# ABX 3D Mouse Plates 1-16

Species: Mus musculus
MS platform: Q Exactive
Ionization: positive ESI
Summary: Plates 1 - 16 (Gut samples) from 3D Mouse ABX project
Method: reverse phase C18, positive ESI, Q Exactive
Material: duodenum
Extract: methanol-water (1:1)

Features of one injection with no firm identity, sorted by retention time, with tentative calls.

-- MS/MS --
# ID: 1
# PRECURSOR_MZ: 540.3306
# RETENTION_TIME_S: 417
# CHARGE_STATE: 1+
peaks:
56.0500|188 [C3H6N+]
57.0703|72 [C4H9+]
71.0858|37
74.0607|21
95.0861|27
102.0551|999 [C4H8NO2+]
103.0583|21
104.1074|36
120.0656|157 [C4H10NO3+]
155.0107|109 [C3H8O5P+]
184.0739|82 [C5H15NO4P+]
273.9816|26
341.3061|260 [C21H41O3+ (C4H10NO6P lost)]
342.3116|23
Call: Likely formula C25H50NO9P ([M+H]+, ion C25H51NO9P+).
Structure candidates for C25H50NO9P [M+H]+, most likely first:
  28% CCCCCCCCCCCCCCCCCC(=O)OCC(O)COP(=O)(O)OC(C)C(N)C(=O)O
  9% CCCCCCCCCCCCCCCCCC(=O)OCC(O)COP(=O)(O)OCC(NC)C(=O)O
  3% CCCCCCCCCCCCCCCCCC(=O)OCC(O)COP(=O)(O)OCC(N)C(=O)OC
  60% something else

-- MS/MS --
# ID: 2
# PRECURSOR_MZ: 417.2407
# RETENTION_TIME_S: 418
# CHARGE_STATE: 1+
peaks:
57.0705|28
67.0547|189 [C5H7+]
69.0702|38
81.0702|330 [C6H9+]
83.0858|40 [C6H11+]
85.0652|27
93.0700|33
95.0856|407 [C7H11+]
97.0648|35
98.9844|382 [H4O4P+]
105.0703|27
107.0858|91 [C8H11+]
109.1014|265 [C8H13+]
110.1050|26
119.0863|40 [C9H11+]
121.1013|87 [C9H13+]
123.1170|123 [C9H15+]
133.1012|42 [C10H13+]
135.1170|91 [C10H15+]
137.1327|95 [C10H17+]
147.1171|44 [C11H15+]
149.1327|83 [C11H17+]
151.1486|96 [C11H19+]
155.0106|999 [C3H8O5P+]
161.1330|44 [C12H17+]
163.1489|25
245.2264|175 [C18H29+ (C3H9O6P lost)]
263.2370|401 [C18H31O+ (C3H7O5P lost)]
Call: Ion formula probably C21H38O6P+.
Structure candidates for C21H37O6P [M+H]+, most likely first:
  43% CPA(18:2(9Z,12Z)/0:0), CCCCCC=CCC=CCCCCCCCC(=O)OCC1COP(=O)(O)O1
  57% something else

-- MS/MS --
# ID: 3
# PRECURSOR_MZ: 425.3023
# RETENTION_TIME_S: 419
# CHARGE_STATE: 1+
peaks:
57.0340|253 [C3H5O+]
57.0705|706 [C4H9+]
71.0859|656 [C5H11+]
75.0444|999 [C3H7O2+]
81.1117|41
84.0853|39
85.0288|318 [C4H5O2+]
85.1015|309 [C6H13+]
89.0598|620
93.9160|45
98.9843|784 [H4O4P+]
133.0864|317
155.0110|74 [C3H8O5P+]
173.0214|43 [C3H10O6P+]
173.8231|45
175.0730|41
239.1496|229
261.0075|41
287.3312|48
326.0614|41
Call: Tentatively the lipid LPA O-18:0 (C21H45O6P, [M+H]+). A better scan would help confirm this.
